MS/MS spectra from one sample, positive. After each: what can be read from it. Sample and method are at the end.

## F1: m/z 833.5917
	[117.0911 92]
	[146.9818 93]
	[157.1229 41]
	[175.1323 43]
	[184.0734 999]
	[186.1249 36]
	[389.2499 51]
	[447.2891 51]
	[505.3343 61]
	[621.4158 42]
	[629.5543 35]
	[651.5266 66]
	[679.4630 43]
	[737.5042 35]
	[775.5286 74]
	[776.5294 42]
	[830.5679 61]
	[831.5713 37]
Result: Tentatively the lipid PC 40:7 (C48H82NO8P, [M+H]+). What was isolated is the M+1 isotope of that ion. (p = 0.64). Elutes at 629 s.

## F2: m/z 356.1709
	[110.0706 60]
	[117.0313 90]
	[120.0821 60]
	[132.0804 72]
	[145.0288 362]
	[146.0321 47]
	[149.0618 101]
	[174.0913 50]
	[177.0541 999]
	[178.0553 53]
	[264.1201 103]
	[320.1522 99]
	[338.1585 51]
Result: The ion is C17H26NO7+. This scan alone may not settle the call. (p = 0.97). Elutes at 197 s.
Peaks: 338.1585: C17H24NO6+; 177.0541: C10H9O3+; 174.0913: C11H12NO+; 145.0288: C9H5O2+; 132.0804: C9H10N+

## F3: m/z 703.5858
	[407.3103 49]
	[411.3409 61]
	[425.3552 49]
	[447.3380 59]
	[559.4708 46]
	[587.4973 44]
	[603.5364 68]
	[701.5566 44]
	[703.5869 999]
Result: Tentative composition C42H80NaO6+. Elutes at 662 s.

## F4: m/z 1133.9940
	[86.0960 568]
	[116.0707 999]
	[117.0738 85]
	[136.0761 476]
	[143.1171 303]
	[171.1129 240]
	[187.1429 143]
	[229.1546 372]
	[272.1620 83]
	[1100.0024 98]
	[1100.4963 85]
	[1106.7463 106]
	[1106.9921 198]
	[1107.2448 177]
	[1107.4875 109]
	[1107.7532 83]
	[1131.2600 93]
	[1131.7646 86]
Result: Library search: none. Formula: undetermined. By mass alone: 171.1129 C8H15N2O2+, 136.0761 C8H10NO+, 116.0707 C5H10NO2+, 86.0960 C5H12N+. Elutes at 318 s.

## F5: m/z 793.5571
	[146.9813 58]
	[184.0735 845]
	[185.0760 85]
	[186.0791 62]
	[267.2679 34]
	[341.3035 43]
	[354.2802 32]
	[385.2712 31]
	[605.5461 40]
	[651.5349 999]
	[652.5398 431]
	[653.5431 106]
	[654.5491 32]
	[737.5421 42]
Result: The ion is C45H79NO8P+. Class: Glycerophospholipids. What was isolated is the M+1 isotope of that ion. (p = 0.96). Elutes at 607 s.

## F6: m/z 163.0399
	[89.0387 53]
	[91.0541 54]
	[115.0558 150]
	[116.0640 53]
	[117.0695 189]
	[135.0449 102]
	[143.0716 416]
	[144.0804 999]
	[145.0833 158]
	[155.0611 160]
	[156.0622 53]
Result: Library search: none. Formula: undetermined. Losses from the precursor: CO to 135.0449. By mass alone: 91.0541 C7H7+, 89.0387 C7H5+. Elutes at 65 s.

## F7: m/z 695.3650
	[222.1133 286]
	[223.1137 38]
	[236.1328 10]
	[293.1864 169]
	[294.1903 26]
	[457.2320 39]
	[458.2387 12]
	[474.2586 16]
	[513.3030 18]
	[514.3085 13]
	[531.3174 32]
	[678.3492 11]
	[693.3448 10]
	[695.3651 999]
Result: C37H51N4O9+; most likely C37H50N4O9 as [M+H]+. No structure assigned. Elutes at 223 s.

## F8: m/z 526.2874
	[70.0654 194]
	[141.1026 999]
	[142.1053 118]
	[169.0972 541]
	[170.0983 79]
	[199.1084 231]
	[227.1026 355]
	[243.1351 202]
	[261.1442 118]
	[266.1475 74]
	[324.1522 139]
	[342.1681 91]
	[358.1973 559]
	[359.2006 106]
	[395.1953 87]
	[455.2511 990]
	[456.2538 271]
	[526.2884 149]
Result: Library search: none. Formula: undetermined. By mass alone: 169.0972 C8H13N2O2+, 141.1026 C7H13N2O+, 70.0654 C4H8N+. Elutes at 204 s.

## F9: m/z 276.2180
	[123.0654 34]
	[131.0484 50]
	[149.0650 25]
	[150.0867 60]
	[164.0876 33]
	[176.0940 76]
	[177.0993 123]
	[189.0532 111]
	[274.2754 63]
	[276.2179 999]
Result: Tentative composition C15H26N5+. Elutes at 359 s.

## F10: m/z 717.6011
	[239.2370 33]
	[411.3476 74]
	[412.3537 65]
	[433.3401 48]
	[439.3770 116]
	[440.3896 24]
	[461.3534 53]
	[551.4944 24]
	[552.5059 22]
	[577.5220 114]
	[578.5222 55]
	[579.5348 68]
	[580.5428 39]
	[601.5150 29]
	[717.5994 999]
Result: Tentative composition C43H82NaO6+. This scan alone may not settle the call. (p = 0.70). Elutes at 783 s.
Peaks: 717.5994: C43H82NaO6+ precursor; 601.5150: C37H70NaO4+; 579.5348: C37H71O4+; 439.3770: C27H51O4+; 411.3476: C25H47O4+; 239.2370: C16H31O+

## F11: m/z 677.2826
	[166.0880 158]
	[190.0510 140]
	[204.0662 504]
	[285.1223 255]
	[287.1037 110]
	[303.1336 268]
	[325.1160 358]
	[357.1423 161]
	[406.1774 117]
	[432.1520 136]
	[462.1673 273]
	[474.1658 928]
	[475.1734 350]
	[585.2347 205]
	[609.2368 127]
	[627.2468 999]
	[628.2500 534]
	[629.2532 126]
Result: C35H41N4O10+; most likely C35H40N4O10 as [M+H]+. No structure assigned. Class: Tetrapyrroles and derivatives. (p = 0.99). Elutes at 269 s.
Peaks: 628.2500: C34H36N4O8+•; 585.2347: C32H33N4O7+; 475.1734: C28H27O7+; 474.1658: C26H24N3O6+; 462.1673: C27H26O7+•; 432.1520: C21H24N2O8+•; 357.1423: C19H21N2O5+; 325.1160: C15H19NO7+•; 303.1336: C16H19N2O4+; 287.1037: C18H13N3O+•; 285.1223: C16H17N2O3+
Structure candidates for C35H40N4O10 [M+H]+, most likely first: Ep-PxB-3, COC(=O)C1C(=O)c2c([nH]c(Cc3[nH]c(C=O)c(C)c3CCO)c2C)C1c1[nH]c(C=C2NC(=O)C(C(O)CO)=C2C)c(C)c1CCC(=O)O (in silico), p=0.11; none of these, p=0.89

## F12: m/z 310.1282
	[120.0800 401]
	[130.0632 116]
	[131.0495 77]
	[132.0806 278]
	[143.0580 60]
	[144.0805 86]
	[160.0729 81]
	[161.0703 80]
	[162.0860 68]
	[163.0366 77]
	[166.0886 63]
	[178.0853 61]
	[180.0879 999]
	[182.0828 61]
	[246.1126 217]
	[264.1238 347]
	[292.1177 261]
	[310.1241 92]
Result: C15H20NO6+; most likely C15H19NO6 as [M+H]+. No structure assigned. Elutes at 29 s.

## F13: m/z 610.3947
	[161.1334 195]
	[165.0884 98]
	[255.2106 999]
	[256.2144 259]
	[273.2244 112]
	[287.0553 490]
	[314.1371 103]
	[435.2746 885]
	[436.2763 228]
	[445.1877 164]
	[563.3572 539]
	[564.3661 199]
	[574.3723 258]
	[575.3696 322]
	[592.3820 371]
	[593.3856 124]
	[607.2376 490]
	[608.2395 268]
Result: Tentative composition C33H56NO9+. (p = 0.56). Elutes at 220 s.
Peaks: 592.3820: C33H54NO8+; 574.3723: C33H52NO7+; 564.3661: C32H52O8+•; 563.3572: C32H51O8+; 435.2746: C25H39O6+; 314.1371: C18H20NO4+; 287.0553: C15H11O6+; 255.2106: C19H27+

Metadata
Source given for the study: food metagenome
Acquired on: maXis
Run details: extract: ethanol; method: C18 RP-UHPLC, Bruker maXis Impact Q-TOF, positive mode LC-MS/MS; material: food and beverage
Dataset: Global Foodomics dataset 3500
